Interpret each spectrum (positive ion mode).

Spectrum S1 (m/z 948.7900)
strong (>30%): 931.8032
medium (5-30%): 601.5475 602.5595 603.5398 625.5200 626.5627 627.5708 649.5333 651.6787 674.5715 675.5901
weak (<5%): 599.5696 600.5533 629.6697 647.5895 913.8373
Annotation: Tentative composition C61H104NO6+. The selected precursor is its M+2 isotope peak. Observed at 3950 s.

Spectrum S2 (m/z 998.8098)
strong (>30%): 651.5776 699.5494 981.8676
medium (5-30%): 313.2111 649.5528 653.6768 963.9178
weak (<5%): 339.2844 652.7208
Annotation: Tentative composition C65H108NO6+. Observed at 3952 s.

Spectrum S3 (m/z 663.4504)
strong (>30%): 439.2012 [C26H32O4P+] 495.2632 [C30H40O4P+ loss of C12H24]
medium (5-30%): 383.1385 [C22H24O4P+] 551.3259 [C34H48O4P+ loss of C8H16]
Annotation: [M+H]+ of C42H63O4P; probably Tris(2,4-di-tert-butylphenyl)phosphate, CC(C)(C)c1ccc(OP(=O)(Oc2ccc(C(C)(C)C)cc2C(C)(C)C)Oc2ccc(C(C)(C)C)cc2C(C)(C)C)c(C(C)(C)C)c1 or a near isomer. Likely class: Organic phosphoric acids and derivatives. Estimated probability 0.83. Observed at 3955 s.
Structure candidates for C42H63O4P [M+H]+, most likely first: 0.43 Tris(2,4-di-tert-butylphenyl)phosphate, CC(C)(C)c1ccc(OP(=O)(Oc2ccc(C(C)(C)C)cc2C(C)(C)C)Oc2ccc(C(C)(C)C)cc2C(C)(C)C)c(C(C)(C)C)c1 | 0.03 tris(3,5-ditert-butylphenyl) phosphate, CC(C)(C)c1cc(OP(=O)(Oc2cc(C(C)(C)C)cc(C(C)(C)C)c2)Oc2cc(C(C)(C)C)cc(C(C)(C)C)c2)cc(C(C)(C)C)c1 | 0.54 not listed

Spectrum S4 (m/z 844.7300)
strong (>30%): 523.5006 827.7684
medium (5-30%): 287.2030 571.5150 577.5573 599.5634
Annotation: The ion is C53H98NO6+. A better scan would help confirm this. Observed at 3961 s.

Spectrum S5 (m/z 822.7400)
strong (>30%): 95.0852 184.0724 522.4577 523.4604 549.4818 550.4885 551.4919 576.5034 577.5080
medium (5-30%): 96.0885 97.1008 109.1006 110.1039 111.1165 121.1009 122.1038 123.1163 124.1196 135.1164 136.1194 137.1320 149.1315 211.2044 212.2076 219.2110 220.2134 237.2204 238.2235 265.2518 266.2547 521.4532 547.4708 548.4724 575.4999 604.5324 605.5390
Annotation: By mass alone: 149.1315 C11H17+, 137.1320 C10H17+, 135.1164 C10H15+, 123.1163 C9H15+, 121.1009 C9H13+, 111.1165 C8H15+, 109.1006 C8H13+, 97.1008 C7H13+, 95.0852 C7H11+. No confident formula. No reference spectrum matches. Observed at 3962 s.

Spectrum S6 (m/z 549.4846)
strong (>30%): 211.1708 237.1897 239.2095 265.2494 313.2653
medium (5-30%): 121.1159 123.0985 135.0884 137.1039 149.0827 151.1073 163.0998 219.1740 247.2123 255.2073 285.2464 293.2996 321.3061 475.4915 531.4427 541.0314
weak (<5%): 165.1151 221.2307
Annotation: The ion is C35H65O4+. A better scan would help confirm this. Observed at 3966 s.

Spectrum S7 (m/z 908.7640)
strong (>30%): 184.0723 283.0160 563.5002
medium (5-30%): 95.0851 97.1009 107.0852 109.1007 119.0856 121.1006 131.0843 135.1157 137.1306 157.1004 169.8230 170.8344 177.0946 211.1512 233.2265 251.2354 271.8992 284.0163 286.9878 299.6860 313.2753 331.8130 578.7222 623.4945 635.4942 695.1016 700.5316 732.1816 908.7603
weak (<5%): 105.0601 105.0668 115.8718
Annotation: By mass alone: 157.1004 C12H13+, 135.1157 C10H15+, 131.0843 C10H11+, 121.1006 C9H13+, 119.0856 C9H11+, 109.1007 C8H13+, 107.0852 C8H11+, 97.1009 C7H13+, 95.0851 C7H11+. No confident formula. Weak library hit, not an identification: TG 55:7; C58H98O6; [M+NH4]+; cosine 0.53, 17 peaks. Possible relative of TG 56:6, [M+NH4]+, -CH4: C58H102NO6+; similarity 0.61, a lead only. Observed at 3972 s.

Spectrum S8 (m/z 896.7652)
strong (>30%): 549.5249 [C39H67N+•] 575.5255 [C37H69NO3+•] 577.5299 [C41H69O+] 623.5308 879.7728
medium (5-30%): 285.1668 313.2370 [C18H33O4+] 597.5059 [C36H69O6+] 625.5444 861.7692
weak (<5%): 578.1909 599.5215 [C36H71O6+] 651.5621
Annotation: Tentative composition C57H102NO6+. Likely class: Glycerolipids. Estimated probability 0.78. Observed at 3978 s.

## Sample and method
Organism: Homo sapiens
Mass spectrometer: LTQ Orbitrap Velos
Preparation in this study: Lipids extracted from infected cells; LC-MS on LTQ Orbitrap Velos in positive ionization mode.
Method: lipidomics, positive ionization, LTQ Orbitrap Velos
Dose: MOI 5
Strain: 2B4
Material: cells
Treatment: icSARS-CoV infection
Time: 12 h post-infection
Study: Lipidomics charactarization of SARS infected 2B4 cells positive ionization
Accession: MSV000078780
